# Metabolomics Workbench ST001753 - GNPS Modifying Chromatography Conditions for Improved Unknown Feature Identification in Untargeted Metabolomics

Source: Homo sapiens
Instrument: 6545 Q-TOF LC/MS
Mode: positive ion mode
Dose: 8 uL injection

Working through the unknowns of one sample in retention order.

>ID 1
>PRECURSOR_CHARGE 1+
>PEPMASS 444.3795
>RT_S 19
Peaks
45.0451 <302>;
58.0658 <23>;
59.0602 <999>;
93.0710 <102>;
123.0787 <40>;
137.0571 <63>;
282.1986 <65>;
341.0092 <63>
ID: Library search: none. Formula candidates: C24H50N3O4+ (59% of fragment height). Low-mass fragments fit 59.0602 C2H7N2+.

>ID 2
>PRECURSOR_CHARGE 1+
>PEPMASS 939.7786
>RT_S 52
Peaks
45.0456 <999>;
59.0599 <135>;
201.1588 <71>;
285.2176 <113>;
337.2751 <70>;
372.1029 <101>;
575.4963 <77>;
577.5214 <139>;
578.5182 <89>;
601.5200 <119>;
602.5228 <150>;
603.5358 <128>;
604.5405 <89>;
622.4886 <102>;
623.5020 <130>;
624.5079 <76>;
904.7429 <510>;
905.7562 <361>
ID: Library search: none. Formula: undetermined. Mass differences fit H2O + NH3 to 904.7429. Low-mass fragments fit 59.0599 C2H7N2+.

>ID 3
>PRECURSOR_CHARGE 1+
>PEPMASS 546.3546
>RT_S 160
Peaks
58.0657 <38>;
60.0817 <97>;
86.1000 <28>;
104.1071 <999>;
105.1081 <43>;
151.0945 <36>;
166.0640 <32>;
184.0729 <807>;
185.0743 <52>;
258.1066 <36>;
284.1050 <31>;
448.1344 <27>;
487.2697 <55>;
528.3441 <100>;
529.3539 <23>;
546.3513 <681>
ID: Probably LPC 18:0, C26H54NO7P, as [M+Na]+. Another ion of the same compound would help confirm this.
Peaks:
546.3513 precursor
528.3441 C26H52NNaO6P+ (H2O lost)
104.1071 C5H14NO+
60.0817 C3H10N+

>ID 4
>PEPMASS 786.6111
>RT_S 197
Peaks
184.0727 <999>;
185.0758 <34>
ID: Best ion formula, uncertain: C43H85N3O7P+. Another ion of the same compound would help confirm this.

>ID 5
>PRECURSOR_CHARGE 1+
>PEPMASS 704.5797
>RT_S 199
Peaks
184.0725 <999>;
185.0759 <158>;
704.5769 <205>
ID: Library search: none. Formula candidates: C40H83NO4PS+ (93% of fragment height).

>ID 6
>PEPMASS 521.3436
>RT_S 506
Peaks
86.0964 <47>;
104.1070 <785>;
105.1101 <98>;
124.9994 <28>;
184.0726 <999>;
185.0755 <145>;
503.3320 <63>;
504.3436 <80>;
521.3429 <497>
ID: Probably LPC 18:2, C26H50NO7P, as [M+H]+. What was isolated is the M+1 isotope of that ion.

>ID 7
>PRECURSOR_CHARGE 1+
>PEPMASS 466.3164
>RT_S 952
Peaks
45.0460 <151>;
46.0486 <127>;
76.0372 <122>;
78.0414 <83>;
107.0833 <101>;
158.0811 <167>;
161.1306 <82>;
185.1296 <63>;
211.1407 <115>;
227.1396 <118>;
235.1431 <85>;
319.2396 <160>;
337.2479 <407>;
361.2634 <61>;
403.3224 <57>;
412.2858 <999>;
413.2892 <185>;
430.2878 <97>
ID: [M+H]+ of C26H43NO6; a weak lead is glycocholic acid, CC(CCC(=O)NCC(=O)O)C1CCC2C3C(O)CC4CC(O)CCC4(C)C3CC(O)C12C or something close to it.

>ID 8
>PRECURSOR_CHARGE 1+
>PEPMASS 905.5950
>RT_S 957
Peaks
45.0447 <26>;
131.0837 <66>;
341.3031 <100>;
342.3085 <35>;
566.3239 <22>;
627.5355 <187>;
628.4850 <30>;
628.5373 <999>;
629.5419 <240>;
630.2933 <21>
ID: A weak lead: PI 38:4, C47H83O13P, [M+NH4]+. What was isolated is the M+1 isotope of that ion.

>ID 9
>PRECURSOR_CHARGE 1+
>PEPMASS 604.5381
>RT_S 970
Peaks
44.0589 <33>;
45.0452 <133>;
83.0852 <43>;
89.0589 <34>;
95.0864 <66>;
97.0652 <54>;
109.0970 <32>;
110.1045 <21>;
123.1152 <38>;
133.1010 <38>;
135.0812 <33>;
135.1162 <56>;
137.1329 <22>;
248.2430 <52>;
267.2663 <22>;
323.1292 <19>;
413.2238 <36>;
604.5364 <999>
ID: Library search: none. Formula: undetermined. Low-mass fragments fit 137.1329 C10H17+, 135.1162 C10H15+, 135.0812 C9H11O+, 133.1010 C10H13+, 97.0652 C6H9O+, 95.0864 C7H11+, 89.0589 C4H9O2+, 83.0852 C6H11+.

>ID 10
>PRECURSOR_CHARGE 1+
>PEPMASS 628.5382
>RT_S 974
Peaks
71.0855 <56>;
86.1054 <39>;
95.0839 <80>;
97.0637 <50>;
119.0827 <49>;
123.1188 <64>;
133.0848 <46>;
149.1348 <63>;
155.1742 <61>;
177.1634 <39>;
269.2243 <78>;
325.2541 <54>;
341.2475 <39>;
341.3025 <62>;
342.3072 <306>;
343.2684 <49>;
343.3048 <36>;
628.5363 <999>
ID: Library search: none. Formula: undetermined. Low-mass fragments fit 71.0855 C5H11+.

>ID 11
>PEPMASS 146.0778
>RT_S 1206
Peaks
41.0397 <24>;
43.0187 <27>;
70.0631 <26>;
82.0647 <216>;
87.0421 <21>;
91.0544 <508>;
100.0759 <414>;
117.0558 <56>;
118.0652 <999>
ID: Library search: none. Formula: undetermined.

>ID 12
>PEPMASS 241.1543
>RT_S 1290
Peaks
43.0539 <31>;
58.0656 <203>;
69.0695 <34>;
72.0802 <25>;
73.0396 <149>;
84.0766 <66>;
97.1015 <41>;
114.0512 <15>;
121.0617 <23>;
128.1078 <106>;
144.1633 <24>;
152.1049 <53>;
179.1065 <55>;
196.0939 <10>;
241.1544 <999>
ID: Best ion formula, uncertain: C12H21N2O3+.
Peaks:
241.1544 precursor
179.1065 C11H15O2+ (CH6N2O lost)
128.1078 C7H14NO+ (C5H7NO2 lost)
121.0617 C3H9N2O3+ (C9H12 lost)
97.1015 C7H13+ (C5H8N2O3 lost)
73.0396 C2H5N2O+ (C10H16O2 lost)
72.0802 C4H10N+ (C8H11NO3 lost)
69.0695 C5H9+ (C7H12N2O3 lost)
58.0656 C3H8N+ (C9H13NO3 lost)
43.0539 C3H7+ (C9H14N2O3 lost)

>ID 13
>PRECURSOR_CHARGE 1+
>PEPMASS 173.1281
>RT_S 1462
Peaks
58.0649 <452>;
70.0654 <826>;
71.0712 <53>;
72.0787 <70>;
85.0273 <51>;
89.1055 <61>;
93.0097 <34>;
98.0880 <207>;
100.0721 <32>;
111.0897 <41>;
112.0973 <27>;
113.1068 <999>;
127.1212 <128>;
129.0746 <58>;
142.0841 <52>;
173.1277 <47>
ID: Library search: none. Formula candidates: C8H17N2O2+ (50% of fragment height). The first would be C8H16N2O2 as [M+H]+. Under C8H17N2O2+: assigned ions: 113.1068 C6H13N2+, 85.0273 C4H5O2+, 70.0654 C4H8N+, 58.0649 C3H8N+. Mass differences fit CH2O2 to 127.1212, C2H4O2 to 113.1068.

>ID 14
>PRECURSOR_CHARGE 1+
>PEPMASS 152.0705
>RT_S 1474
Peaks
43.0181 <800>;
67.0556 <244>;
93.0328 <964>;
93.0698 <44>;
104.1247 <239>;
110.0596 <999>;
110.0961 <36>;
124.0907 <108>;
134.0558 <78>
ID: [M+H]+ of C8H9NO2, probably Acetaminophen, CC(=O)Nc1ccc(O)cc1.
Peaks:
110.0596 C6H8NO+ (C2H2O lost)
93.0698 C7H9+ (CHNO2 lost)
93.0328 C6H5O+ (*c1ccc(O)cc1)
43.0181 C2H3O+ (C6H7NO lost)
Possible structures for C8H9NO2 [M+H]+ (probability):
Acetaminophen, CC(=O)Nc1ccc(O)cc1: 0.87
not listed: 0.13

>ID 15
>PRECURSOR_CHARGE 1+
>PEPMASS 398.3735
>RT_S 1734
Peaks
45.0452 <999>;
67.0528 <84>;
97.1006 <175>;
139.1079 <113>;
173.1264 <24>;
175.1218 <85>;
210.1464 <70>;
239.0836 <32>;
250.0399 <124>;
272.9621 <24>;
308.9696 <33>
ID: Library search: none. Formula candidates: C23H48N3O2+ (45% of fragment height). Low-mass fragments fit 97.1006 C7H13+.

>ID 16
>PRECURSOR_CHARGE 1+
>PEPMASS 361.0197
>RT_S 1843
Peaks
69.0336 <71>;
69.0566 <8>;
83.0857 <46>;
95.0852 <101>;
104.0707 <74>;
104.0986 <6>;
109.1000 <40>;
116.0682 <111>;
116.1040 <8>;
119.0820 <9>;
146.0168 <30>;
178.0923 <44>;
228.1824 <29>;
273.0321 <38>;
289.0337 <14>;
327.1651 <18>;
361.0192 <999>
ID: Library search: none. Formula: undetermined. Low-mass fragments fit 104.0707 C4H10NO2+, 95.0852 C7H11+, 83.0857 C6H11+.

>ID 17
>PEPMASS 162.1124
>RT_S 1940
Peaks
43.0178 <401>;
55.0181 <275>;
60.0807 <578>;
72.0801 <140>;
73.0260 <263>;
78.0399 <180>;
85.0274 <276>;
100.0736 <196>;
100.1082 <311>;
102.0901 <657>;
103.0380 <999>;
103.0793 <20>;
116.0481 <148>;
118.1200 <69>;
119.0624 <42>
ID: Ion formula C7H16NO3+; adduct and structure open. Likely class: Organonitrogen compounds. A better scan would help confirm this.
Peaks:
103.0380 C4H7O3+ (C3H9N lost)
85.0274 C4H5O2+ (C3H11NO lost)
72.0801 C4H10N+ (C3H6O3 lost)
60.0807 C3H10N+ (C4H6O3 lost)
55.0181 C3H3O+ (C4H13NO2 lost)
43.0178 C2H3O+ (C5H13NO2 lost)

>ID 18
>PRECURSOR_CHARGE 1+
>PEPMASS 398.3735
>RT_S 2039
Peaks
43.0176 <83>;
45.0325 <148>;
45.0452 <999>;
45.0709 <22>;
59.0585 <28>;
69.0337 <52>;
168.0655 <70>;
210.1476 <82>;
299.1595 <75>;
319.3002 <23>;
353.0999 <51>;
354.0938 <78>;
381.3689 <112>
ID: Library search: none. Formula candidates: C23H48N3O2+ (67% of fragment height). Low-mass fragments fit 69.0337 C4H5O+, 45.0325 C2H5O+, 43.0176 C2H3O+.

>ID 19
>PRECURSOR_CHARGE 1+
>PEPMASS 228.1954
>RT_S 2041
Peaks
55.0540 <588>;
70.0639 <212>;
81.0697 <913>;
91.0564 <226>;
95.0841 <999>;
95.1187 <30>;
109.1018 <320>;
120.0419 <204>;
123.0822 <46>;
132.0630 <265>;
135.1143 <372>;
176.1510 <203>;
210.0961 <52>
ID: Ion formula C13H26NO2+; adduct and structure open.

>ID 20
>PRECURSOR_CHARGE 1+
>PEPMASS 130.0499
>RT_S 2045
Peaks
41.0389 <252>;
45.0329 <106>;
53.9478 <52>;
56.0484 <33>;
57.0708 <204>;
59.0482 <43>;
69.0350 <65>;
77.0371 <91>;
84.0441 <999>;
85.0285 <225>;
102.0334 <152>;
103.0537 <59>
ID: Ion C5H8NO3+, likely [M+H]+ of C5H7NO3; structure open.
Peaks:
85.0285 C4H5O2+ (CH3NO lost)
84.0441 C4H6NO+ (CH2O2 lost)
59.0482 C3H7O+ (C2HNO2 lost)
45.0329 C2H5O+ (C3H3NO2 lost)
41.0389 C3H5+ (C2H3NO3 lost)
Possible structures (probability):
glutamic acid, NC(CCC(=O)O)C(=O)O as [M+H-H2O]+: 0.05
Pyroglutamic acid, O=C1CCC(C(=O)O)N1 as [M+H]+: 0.05
1-Pyrroline-4-hydroxy-2-carboxylate, O=C(O)C1=NCC(O)C1 as [M+H]+: 0.03
not listed: 0.87

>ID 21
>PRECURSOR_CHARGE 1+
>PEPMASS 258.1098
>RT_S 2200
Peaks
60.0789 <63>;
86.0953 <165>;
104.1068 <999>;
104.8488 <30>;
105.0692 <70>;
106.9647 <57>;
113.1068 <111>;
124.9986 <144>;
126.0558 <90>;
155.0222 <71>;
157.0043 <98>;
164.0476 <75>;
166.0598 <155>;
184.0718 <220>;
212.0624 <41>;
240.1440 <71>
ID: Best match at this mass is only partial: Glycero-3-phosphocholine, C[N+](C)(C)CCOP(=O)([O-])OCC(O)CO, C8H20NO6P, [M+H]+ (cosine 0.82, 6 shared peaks). Formula candidates: C8H21NO6P+ (47% of fragment height). Low-mass fragments fit 126.0558 C6H8NO2+, 113.1068 C6H13N2+, 105.0692 C8H9+, 104.1068 C5H14NO+, 86.0953 C5H12N+.

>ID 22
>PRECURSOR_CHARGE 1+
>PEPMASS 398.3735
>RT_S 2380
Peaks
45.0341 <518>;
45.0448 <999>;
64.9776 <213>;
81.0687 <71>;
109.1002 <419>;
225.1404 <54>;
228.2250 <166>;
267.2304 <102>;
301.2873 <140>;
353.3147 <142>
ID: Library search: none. Formula candidates: C23H48N3O2+ (70% of fragment height). The first would be C23H47N3O2 as [M+H]+. Under C23H48N3O2+: fragments: 353.3147 C21H41N2O2+, 301.2873 C22H37+, 267.2304 C17H31O2+, 109.1002 C8H13+, 45.0341 C2H5O+. Mass differences fit C2H7N to 353.3147.

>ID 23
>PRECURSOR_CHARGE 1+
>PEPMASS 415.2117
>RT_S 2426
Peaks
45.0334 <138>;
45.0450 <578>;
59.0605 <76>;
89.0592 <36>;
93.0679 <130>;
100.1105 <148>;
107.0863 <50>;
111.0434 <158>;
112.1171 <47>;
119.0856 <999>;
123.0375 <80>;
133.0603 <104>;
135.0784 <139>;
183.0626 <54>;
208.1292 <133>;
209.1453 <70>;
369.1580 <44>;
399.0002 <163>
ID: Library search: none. Formula: undetermined. Low-mass fragments fit 119.0856 C9H11+, 107.0863 C8H11+, 59.0605 C2H7N2+, 45.0334 C2H5O+.

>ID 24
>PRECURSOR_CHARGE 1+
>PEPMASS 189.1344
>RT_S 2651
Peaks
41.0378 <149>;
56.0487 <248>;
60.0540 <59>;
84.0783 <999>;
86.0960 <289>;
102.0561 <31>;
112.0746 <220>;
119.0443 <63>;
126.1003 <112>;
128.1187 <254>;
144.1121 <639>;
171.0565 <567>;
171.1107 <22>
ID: Ion formula C7H17N4O2+; adduct and structure open.
Peaks:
144.1121 C6H14N3O+ (CH3NO lost)
128.1187 C6H14N3+ (CH3NO2 lost)
86.0960 C5H12N+ (C2H5N3O2 lost)
56.0487 C3H6N+ (C4H11N3O2 lost)
41.0378 C3H5+ (C4H12N4O2 lost)

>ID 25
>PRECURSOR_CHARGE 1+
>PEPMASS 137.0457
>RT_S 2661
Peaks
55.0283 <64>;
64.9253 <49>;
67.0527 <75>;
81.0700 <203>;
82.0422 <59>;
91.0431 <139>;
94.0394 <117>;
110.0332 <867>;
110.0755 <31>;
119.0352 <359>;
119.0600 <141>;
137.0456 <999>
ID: Ion C5H5N4O+, likely [M+H]+ of C5H4N4O; structure open.
